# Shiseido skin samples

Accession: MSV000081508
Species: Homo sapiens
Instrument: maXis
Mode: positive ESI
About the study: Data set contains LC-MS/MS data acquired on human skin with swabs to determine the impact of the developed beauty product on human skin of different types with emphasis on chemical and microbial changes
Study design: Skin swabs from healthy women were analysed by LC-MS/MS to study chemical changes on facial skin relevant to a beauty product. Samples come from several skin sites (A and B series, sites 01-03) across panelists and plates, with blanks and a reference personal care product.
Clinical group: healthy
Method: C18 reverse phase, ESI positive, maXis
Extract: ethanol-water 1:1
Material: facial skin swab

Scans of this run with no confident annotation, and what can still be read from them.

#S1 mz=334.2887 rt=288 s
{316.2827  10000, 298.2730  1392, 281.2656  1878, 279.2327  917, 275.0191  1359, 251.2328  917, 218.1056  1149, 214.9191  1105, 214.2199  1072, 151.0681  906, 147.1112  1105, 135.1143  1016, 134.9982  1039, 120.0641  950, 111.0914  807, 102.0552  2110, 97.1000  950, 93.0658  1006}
Low-mass fragments fit 120.0641 C4H10NO3+, 102.0552 C4H8NO2+, 97.1000 C7H13+. No confident formula. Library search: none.

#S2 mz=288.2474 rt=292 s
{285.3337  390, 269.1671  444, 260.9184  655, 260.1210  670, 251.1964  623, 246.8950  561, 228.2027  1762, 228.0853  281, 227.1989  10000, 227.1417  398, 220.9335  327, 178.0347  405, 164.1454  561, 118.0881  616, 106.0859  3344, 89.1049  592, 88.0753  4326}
Low-mass fragments fit 164.1454 C11H18N+, 88.0753 C4H10NO+. No confident formula. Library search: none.

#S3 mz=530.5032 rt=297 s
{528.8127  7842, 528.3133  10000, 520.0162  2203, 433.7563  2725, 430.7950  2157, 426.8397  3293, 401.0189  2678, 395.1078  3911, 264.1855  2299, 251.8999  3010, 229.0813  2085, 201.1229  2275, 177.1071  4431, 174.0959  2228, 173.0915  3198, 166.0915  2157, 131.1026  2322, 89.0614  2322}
Low-mass fragments fit 89.0614 C4H9O2+. Commonly read as 89.0614 (polyethylene glycol unit), though other structures fit. No confident formula. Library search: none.

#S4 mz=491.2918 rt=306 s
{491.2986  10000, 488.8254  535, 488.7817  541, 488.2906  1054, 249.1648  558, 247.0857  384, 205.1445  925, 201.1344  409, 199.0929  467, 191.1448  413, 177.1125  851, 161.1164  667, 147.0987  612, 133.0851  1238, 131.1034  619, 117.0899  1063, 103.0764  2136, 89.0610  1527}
Low-mass fragments fit 89.0610 C4H9O2+. Commonly read as 89.0610 (polyethylene glycol unit), though other structures fit. No confident formula. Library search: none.

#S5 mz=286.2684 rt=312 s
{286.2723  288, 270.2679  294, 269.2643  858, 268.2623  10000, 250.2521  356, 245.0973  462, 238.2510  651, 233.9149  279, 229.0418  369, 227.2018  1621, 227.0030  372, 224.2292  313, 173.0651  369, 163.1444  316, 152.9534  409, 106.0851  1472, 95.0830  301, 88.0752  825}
No confident formula. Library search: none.

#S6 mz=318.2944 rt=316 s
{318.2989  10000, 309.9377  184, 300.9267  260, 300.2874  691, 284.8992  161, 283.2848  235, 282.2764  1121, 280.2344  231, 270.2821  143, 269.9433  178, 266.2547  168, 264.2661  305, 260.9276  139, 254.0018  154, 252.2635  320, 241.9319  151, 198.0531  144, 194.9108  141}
Tentative composition C18H38NO3+. What was isolated is the M+2 isotope of that ion.

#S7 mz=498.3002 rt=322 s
{498.3066  10000 (C21H44N3O10+ (precursor)), 495.2946  1215, 341.1938  894, 288.8615  924, 239.1422  887 (C17H19O+), 235.1535  1743 (C11H23O5+), 205.1441  1550 (C10H21O4+), 196.1190  1177 (C7H18NO5+), 191.1282  3123 (C9H19O4+), 177.1093  1661, 147.1023  2258 (C7H15O3+), 133.0841  6123, 118.0988  1096, 117.0910  1892 (C6H13O2+), 104.0805  909, 103.0752  4888 (C5H11O2+), 89.0595  3079 (C4H9O2+), 87.0613  961}
Tentatively COCCOCCOCCOCCOCCOCCOCCOCCOCCOCCN=[N+]=[N-] or a related isomer (C21H43N3O10, [M+H]+). Estimated probability 0.50.
Structure candidates for C21H43N3O10 [M+H]+, most likely first: COCCOCCOCCOCCOCCOCCOCCOCCOCCOCCN=[N+]=[N-], p=0.40 | something else, p=0.60

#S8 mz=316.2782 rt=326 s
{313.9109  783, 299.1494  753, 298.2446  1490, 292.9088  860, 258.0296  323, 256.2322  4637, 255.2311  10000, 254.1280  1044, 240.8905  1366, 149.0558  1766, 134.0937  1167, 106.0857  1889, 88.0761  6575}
Low-mass fragments fit 106.0857 C4H12NO2+, 88.0761 C4H10NO+. No confident formula. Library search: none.

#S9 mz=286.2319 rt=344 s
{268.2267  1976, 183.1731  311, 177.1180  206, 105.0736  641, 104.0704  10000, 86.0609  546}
Low-mass fragments fit 86.0609 C4H8NO+. No confident formula. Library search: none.

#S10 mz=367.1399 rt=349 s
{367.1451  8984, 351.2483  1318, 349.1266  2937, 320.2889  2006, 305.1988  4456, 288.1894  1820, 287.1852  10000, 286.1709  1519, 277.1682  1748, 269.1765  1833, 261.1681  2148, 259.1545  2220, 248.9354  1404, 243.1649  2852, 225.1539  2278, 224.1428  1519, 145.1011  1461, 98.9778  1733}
Losses from the precursor: H2O to 349.1266, SO3 to 287.1852. Tentative formulas, best first: C15H29O6P2+, score 0.15. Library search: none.

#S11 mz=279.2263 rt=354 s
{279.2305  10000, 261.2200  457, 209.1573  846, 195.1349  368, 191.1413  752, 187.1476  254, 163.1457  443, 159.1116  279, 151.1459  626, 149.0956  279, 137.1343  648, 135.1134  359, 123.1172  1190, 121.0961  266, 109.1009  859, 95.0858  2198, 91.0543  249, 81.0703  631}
No confident formula. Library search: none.

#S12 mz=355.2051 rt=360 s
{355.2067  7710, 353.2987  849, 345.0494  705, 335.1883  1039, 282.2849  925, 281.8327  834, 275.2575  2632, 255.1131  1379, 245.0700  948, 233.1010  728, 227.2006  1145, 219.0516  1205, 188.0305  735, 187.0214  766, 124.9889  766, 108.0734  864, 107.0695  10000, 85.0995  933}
Low-mass fragments fit 107.0695 C4H11O3+, 85.0995 C6H13+. No confident formula. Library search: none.

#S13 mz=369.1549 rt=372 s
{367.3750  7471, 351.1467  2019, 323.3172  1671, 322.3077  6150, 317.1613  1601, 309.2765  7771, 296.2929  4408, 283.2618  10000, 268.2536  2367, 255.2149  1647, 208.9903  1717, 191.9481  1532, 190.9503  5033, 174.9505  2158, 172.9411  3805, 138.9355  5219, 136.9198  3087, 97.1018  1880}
Losses from the precursor: H2O to 351.1467. Low-mass fragments fit 97.1018 C7H13+. No confident formula. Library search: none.

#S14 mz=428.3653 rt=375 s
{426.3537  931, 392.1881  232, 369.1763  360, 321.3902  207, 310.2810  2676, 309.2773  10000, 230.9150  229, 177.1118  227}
Tentative formulas, best first: C25H51NO2P+, score 0.10. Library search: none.

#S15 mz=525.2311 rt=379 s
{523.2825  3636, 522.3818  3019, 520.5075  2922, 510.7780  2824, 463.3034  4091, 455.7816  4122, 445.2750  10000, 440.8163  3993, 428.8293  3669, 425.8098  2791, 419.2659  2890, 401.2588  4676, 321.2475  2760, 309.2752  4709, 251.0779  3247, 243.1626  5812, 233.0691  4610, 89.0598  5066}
Losses from the precursor: SO3 to 445.2750. Low-mass fragments fit 89.0598 C4H9O2+. Commonly read as 89.0598 (polyethylene glycol unit), though other structures fit. No confident formula. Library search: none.

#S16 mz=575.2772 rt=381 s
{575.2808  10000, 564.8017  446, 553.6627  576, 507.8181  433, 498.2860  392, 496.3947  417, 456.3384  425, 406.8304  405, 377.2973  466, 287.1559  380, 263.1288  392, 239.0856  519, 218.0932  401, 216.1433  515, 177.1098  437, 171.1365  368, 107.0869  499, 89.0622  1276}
Low-mass fragments fit 107.0869 C8H11+. No confident formula. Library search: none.

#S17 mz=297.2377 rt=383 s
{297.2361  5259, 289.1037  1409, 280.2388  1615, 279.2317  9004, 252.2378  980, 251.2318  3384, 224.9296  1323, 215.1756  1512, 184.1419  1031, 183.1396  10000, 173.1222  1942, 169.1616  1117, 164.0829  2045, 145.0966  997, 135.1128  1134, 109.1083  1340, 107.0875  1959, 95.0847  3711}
Losses from the precursor: CH2O2 to 251.2318. Low-mass fragments fit 107.0875 C8H11+. No confident formula. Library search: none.

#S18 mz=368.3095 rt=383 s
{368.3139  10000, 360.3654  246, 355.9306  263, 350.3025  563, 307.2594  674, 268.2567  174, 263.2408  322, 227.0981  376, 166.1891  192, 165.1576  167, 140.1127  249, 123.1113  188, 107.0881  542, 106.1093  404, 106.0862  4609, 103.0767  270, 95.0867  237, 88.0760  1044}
Low-mass fragments fit 106.0862 C4H12NO2+, 95.0867 C7H11+, 88.0760 C4H10NO+. No confident formula. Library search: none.

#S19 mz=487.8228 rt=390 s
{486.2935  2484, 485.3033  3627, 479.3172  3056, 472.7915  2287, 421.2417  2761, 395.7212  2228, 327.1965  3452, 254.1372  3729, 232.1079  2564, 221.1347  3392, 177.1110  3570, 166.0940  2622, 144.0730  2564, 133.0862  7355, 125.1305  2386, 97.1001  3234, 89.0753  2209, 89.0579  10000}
Low-mass fragments fit 97.1001 C7H13+, 89.0579 C4H9O2+. Commonly read as 89.0579 (polyethylene glycol unit), though other structures fit. No confident formula. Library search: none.

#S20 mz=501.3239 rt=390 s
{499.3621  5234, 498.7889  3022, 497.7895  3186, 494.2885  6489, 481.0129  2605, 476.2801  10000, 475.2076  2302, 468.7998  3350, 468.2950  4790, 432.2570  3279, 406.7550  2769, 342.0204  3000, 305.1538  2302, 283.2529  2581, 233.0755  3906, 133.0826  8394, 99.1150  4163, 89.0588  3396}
Low-mass fragments fit 99.1150 C7H15+, 89.0588 C4H9O2+. Commonly read as 89.0588 (polyethylene glycol unit), though other structures fit. No confident formula. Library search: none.

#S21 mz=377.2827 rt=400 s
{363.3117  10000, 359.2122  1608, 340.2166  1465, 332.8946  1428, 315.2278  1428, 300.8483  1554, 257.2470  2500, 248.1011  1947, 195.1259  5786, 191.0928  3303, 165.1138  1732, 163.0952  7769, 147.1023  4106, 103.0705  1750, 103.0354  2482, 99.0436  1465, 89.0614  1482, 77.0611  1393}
Low-mass fragments fit 89.0614 C4H9O2+, 77.0611 C3H9O2+. No confident formula. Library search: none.

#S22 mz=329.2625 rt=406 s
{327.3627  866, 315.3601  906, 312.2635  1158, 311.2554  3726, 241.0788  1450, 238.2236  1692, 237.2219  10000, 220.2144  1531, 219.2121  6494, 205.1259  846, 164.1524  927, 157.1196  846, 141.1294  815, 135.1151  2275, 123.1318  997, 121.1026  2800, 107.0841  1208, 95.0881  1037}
Low-mass fragments fit 141.1294 C9H17O+, 121.1026 C9H13+. No confident formula. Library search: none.

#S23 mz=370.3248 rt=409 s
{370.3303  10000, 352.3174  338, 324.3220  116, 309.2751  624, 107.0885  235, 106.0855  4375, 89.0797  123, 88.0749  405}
Low-mass fragments fit 106.0855 C4H12NO2+, 88.0749 C4H10NO+. No confident formula. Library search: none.

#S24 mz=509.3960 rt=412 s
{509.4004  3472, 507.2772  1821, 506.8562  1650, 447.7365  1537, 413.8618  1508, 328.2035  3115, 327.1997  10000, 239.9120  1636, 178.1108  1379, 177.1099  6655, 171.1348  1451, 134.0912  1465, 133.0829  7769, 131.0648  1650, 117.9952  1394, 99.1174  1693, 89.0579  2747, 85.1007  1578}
Low-mass fragments fit 99.1174 C7H15+, 89.0579 C4H9O2+, 85.1007 C6H13+. Commonly read as 89.0579 (polyethylene glycol unit), though other structures fit. No confident formula. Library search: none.

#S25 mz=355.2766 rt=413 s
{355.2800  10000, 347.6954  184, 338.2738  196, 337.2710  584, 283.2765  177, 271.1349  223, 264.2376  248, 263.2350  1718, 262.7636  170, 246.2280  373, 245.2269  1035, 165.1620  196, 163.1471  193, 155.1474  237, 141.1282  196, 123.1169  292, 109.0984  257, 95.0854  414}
Tentative formulas, best first: C20H39N2OS+, score 0.25. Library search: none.
